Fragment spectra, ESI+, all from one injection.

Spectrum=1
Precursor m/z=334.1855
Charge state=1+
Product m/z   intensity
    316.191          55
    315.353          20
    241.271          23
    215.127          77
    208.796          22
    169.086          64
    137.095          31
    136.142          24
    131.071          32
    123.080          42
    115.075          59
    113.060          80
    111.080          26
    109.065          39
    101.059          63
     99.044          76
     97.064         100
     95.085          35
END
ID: Tentative composition C15H28NO7+. This spectrum alone may not be enough to confirm it. Estimated probability 0.82. tR 8.2 min.
Peak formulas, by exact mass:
  95.085 = C7H11+
  97.064 = C6H9O+
  99.044 = C5H7O2+
  101.059 = C5H9O2+
  109.065 = C7H9O+
  111.080 = C7H11O+
  113.060 = C6H9O2+
  115.075 = C6H11O2+
  123.080 = C8H11O+
  131.071 = C6H11O3+
  169.086 = C9H13O3+
  215.127 = C11H19O4+

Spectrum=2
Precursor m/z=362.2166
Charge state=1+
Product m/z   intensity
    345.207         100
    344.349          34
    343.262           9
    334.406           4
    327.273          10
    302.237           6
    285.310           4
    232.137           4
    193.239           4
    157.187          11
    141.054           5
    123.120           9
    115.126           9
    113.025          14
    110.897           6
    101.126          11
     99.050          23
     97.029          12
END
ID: Composition C17H32NO7+; not identified further. This scan alone may not settle the call. tR 8.2 min.

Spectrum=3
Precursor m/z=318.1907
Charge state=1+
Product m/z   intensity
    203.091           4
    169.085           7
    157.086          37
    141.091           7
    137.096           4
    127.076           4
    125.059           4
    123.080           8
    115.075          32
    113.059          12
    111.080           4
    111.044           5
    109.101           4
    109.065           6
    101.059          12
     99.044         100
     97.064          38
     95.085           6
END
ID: Likely formula C15H24O6 ([M+NH4]+, ion C15H28NO6+). Estimated probability 0.88. tR 8.2 min.
Peak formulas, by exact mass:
  95.085 = C7H11+
  97.064 = C6H9O+
  99.044 = C5H7O2+
  101.059 = C5H9O2+
  109.065 = C7H9O+
  111.044 = C6H7O2+
  111.080 = C7H11O+
  113.059 = C6H9O2+
  115.075 = C6H11O2+
  123.080 = C8H11O+
  127.076 = C7H11O2+
  141.091 = C8H13O2+
  157.086 = C8H13O3+
  169.085 = C9H13O3+
Ranked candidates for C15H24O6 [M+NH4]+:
  CC=COC1C(C2COC(C)(C)O2)OC2OC(C)(C)OC21, p=0.11
  not listed, p=0.89

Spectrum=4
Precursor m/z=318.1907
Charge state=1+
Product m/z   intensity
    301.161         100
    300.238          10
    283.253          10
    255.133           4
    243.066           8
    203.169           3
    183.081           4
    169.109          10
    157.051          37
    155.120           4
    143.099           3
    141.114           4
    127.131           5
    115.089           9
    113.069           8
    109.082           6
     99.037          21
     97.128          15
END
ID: Tentative composition C15H28NO6+. This scan alone may not settle the call. tR 8.2 min.

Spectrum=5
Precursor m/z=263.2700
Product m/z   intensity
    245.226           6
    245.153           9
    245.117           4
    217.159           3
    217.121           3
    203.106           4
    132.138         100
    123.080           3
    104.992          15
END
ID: Tentative composition C14H35N2O2+. Estimated probability 0.74. tR 8.2 min.
Peak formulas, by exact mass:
  132.138 = C7H18NO+

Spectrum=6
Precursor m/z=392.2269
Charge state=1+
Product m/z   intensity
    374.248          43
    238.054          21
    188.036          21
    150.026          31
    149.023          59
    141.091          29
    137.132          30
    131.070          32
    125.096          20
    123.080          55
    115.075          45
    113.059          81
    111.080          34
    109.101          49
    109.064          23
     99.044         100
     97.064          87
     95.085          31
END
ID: Tentative composition C18H34NO8+. This scan alone may not settle the call. Estimated probability 0.71. tR 8.3 min.
Peak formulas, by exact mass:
  95.085 = C7H11+
  97.064 = C6H9O+
  99.044 = C5H7O2+
  109.064 = C7H9O+
  109.101 = C8H13+
  111.080 = C7H11O+
  113.059 = C6H9O2+
  115.075 = C6H11O2+
  123.080 = C8H11O+
  125.096 = C8H13O+
  131.070 = C6H11O3+
  137.132 = C10H17+
  141.091 = C8H13O2+
  149.023 = C8H5O3+
  238.054 = C7H12NO8+

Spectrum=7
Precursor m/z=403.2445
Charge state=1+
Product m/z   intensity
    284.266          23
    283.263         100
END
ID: Tentative composition C19H35N2O7+. Another ion of the same compound would help confirm this. Estimated probability 0.52. tR 8.3 min.
Peak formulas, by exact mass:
  283.263 = C18H35O2+

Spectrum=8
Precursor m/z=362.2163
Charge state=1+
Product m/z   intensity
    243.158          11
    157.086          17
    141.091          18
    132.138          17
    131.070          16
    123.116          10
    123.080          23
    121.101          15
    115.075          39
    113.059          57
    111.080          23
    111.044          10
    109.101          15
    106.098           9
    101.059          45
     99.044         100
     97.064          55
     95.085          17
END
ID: Likely formula C17H28O7 ([M+NH4]+, ion C17H32NO7+). Estimated probability 0.79. tR 8.3 min.
Peak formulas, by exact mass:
  95.085 = C7H11+
  97.064 = C6H9O+
  99.044 = C5H7O2+
  101.059 = C5H9O2+
  109.101 = C8H13+
  111.044 = C6H7O2+
  111.080 = C7H11O+
  113.059 = C6H9O2+
  115.075 = C6H11O2+
  121.101 = C9H13+
  123.080 = C8H11O+
  123.116 = C9H15+
  131.070 = C6H11O3+
  141.091 = C8H13O2+
  157.086 = C8H13O3+

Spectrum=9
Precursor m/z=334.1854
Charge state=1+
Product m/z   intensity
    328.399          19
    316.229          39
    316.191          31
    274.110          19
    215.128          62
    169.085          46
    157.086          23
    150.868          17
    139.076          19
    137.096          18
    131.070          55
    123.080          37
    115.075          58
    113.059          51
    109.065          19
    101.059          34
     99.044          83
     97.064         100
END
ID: Tentative composition C15H28NO7+. This spectrum alone may not be enough to confirm it. Estimated probability 0.82. tR 8.4 min.
Peak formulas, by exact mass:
  97.064 = C6H9O+
  99.044 = C5H7O2+
  101.059 = C5H9O2+
  109.065 = C7H9O+
  113.059 = C6H9O2+
  115.075 = C6H11O2+
  123.080 = C8H11O+
  131.070 = C6H11O3+
  137.096 = C9H13O+
  139.076 = C8H11O2+
  157.086 = C8H13O3+
  169.085 = C9H13O3+
  215.128 = C11H19O4+

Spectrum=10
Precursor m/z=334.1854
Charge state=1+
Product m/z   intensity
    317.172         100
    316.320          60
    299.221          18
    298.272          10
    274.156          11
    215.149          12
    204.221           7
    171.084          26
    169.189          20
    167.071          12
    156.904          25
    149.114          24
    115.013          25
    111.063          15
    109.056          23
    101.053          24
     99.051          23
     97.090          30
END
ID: No annotation. tR 8.4 min.

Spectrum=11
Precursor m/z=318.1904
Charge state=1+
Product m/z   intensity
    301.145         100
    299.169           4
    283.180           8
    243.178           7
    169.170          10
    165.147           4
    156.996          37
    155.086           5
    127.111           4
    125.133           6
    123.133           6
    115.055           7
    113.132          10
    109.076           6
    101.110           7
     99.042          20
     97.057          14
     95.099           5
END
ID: Composition C15H28NO6+; not identified further. This scan alone may not settle the call. Some main peaks are unassigned, so the spectrum may be mixed. tR 8.4 min.

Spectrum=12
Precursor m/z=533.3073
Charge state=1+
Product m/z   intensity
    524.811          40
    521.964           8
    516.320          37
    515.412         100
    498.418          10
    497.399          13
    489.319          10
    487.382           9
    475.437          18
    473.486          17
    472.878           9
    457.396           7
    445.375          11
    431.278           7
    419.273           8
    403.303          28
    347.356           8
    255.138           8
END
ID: Tentative composition C28H46NaO8+. This scan alone may not settle the call. tR 8.4 min.

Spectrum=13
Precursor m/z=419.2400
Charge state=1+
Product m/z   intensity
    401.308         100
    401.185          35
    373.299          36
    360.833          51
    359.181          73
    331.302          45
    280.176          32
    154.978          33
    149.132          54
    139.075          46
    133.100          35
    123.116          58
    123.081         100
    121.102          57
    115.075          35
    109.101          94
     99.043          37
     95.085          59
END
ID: Tentative composition C22H36NaO6+. This scan alone may not settle the call. tR 8.4 min.

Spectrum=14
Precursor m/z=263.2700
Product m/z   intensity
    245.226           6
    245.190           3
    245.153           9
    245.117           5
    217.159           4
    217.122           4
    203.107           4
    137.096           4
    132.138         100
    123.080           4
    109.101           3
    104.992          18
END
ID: Tentative composition C14H35N2O2+. Estimated probability 0.74. tR 8.4 min.
Peak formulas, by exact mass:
  132.138 = C7H18NO+

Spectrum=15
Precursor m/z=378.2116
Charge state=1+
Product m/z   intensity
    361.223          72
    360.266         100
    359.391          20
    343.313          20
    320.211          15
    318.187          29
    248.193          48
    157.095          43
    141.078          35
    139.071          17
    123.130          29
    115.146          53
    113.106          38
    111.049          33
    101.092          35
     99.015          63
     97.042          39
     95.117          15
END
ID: Tentative composition C17H32NO8+. This scan alone may not settle the call. tR 8.5 min.

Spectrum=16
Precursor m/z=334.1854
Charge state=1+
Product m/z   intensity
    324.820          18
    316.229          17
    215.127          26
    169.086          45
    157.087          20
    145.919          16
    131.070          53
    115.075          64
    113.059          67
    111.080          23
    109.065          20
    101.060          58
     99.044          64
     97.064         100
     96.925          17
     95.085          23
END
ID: Tentative composition C15H28NO7+. This spectrum alone may not be enough to confirm it. Estimated probability 0.82. tR 8.5 min.
Peak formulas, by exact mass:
  95.085 = C7H11+
  97.064 = C6H9O+
  99.044 = C5H7O2+
  101.060 = C5H9O2+
  109.065 = C7H9O+
  111.080 = C7H11O+
  113.059 = C6H9O2+
  115.075 = C6H11O2+
  131.070 = C6H11O3+
  169.086 = C9H13O3+
  215.127 = C11H19O4+

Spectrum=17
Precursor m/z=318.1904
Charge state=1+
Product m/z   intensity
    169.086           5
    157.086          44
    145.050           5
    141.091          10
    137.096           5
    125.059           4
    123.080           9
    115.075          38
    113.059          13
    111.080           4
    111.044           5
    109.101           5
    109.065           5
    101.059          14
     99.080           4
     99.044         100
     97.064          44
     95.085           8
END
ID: Likely formula C15H24O6 ([M+NH4]+, ion C15H28NO6+). Estimated probability 0.87. tR 8.5 min.
Peak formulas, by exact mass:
  95.085 = C7H11+
  97.064 = C6H9O+
  99.044 = C5H7O2+
  101.059 = C5H9O2+
  109.065 = C7H9O+
  109.101 = C8H13+
  111.044 = C6H7O2+
  113.059 = C6H9O2+
  115.075 = C6H11O2+
  123.080 = C8H11O+
  125.059 = C7H9O2+
  137.096 = C9H13O+
  141.091 = C8H13O2+
  145.050 = C6H9O4+
  157.086 = C8H13O3+
  169.086 = C9H13O3+
Ranked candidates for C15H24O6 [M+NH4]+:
  CC=COC1C(C2COC(C)(C)O2)OC2OC(C)(C)OC21, p=0.11
  not listed, p=0.89

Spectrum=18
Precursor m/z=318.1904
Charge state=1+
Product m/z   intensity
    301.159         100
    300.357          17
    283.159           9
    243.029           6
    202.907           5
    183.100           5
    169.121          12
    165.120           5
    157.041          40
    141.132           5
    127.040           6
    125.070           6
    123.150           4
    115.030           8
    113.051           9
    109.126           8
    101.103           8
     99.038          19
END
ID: Tentative composition C15H28NO6+. This scan alone may not settle the call. Some main peaks are unassigned, so the spectrum may be mixed. tR 8.5 min.

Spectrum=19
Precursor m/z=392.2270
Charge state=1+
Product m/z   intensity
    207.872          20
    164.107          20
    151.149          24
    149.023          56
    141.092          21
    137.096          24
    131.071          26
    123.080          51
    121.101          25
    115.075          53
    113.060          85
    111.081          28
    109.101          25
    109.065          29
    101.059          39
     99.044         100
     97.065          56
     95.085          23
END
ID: Tentative composition C18H34NO8+. This scan alone may not settle the call. Estimated probability 0.77. tR 8.6 min.
Peak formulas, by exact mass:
  95.085 = C7H11+
  97.065 = C6H9O+
  99.044 = C5H7O2+
  101.059 = C5H9O2+
  109.065 = C7H9O+
  109.101 = C8H13+
  111.081 = C7H11O+
  113.060 = C6H9O2+
  115.075 = C6H11O2+
  121.101 = C9H13+
  123.080 = C8H11O+
  131.071 = C6H11O3+
  137.096 = C9H13O+
  141.092 = C8H13O2+
  149.023 = C8H5O3+
  151.149 = C11H19+
  164.107 = C10H14NO+

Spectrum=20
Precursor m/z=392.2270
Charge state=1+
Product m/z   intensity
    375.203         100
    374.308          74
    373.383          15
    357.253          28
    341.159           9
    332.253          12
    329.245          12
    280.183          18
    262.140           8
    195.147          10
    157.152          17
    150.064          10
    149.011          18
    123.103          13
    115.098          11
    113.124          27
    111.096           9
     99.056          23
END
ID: Tentative composition C18H34NO8+. This scan alone may not settle the call. tR 8.6 min.

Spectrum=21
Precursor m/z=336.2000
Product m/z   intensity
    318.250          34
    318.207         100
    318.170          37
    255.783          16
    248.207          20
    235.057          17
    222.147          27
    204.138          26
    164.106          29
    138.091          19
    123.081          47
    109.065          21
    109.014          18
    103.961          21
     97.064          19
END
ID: Low-mass fragments fit 164.106 C10H14NO+, 138.091 C8H12NO+, 123.081 C8H11O+, 109.065 C7H9O+, 97.064 C6H9O+. tR 8.6 min.

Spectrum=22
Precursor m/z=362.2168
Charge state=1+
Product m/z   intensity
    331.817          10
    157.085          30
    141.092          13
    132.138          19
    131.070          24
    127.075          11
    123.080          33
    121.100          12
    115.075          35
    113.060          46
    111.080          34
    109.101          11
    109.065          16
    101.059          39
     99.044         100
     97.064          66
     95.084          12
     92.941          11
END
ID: Likely formula C17H28O7 ([M+NH4]+, ion C17H32NO7+). Estimated probability 0.79. tR 8.7 min.
Peak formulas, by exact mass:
  97.064 = C6H9O+
  99.044 = C5H7O2+
  101.059 = C5H9O2+
  109.065 = C7H9O+
  109.101 = C8H13+
  111.080 = C7H11O+
  113.060 = C6H9O2+
  115.075 = C6H11O2+
  121.100 = C9H13+
  123.080 = C8H11O+
  127.075 = C7H11O2+
  131.070 = C6H11O3+
  141.092 = C8H13O2+
  157.085 = C8H13O3+

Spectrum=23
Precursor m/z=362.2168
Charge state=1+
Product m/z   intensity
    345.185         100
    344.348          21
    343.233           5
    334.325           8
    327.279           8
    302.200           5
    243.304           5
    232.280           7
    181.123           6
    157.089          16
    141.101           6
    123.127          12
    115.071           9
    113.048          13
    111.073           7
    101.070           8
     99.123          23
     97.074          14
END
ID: Composition C17H32NO7+; not identified further. This scan alone may not settle the call. tR 8.7 min.

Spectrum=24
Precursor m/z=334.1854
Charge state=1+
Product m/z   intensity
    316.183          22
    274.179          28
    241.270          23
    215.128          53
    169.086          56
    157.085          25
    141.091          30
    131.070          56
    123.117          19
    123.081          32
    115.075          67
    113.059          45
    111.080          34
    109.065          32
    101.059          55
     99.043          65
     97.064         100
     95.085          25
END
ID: Tentative composition C15H28NO7+. This spectrum alone may not be enough to confirm it. Estimated probability 0.82. tR 8.7 min.
Peak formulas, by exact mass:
  95.085 = C7H11+
  97.064 = C6H9O+
  99.043 = C5H7O2+
  101.059 = C5H9O2+
  109.065 = C7H9O+
  111.080 = C7H11O+
  113.059 = C6H9O2+
  115.075 = C6H11O2+
  123.081 = C8H11O+
  123.117 = C9H15+
  131.070 = C6H11O3+
  141.091 = C8H13O2+
  157.085 = C8H13O3+
  169.086 = C9H13O3+
  215.128 = C11H19O4+

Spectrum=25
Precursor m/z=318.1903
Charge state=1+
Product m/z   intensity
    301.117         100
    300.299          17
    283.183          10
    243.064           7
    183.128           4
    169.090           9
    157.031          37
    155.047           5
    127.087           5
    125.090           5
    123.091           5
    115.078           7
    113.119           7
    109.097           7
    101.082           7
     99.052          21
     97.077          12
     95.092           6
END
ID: Tentative composition C15H28NO6+. This scan alone may not settle the call. Some main peaks are unassigned, so the spectrum may be mixed. tR 8.7 min.

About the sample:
Mass spectrometer: LTQ Velos ETD
Method: LC-MS/MS lipidomics positive mode
Run type: blank
Title: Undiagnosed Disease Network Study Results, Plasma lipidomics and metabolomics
